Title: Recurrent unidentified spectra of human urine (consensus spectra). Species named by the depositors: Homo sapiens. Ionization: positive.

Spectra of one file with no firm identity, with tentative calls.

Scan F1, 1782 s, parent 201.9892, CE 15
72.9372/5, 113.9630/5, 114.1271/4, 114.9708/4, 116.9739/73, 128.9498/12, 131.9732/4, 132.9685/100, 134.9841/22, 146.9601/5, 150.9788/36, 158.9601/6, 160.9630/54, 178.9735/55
Likely inorganic or metal-containing ion.

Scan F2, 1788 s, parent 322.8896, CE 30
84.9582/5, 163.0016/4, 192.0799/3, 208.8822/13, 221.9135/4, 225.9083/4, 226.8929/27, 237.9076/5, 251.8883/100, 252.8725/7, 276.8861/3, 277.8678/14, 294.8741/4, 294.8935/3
Likely inorganic or metal-containing ion.

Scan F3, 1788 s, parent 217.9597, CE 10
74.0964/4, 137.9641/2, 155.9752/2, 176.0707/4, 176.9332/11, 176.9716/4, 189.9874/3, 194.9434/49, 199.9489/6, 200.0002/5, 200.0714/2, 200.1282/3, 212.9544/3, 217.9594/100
Likely inorganic or metal-containing ion.
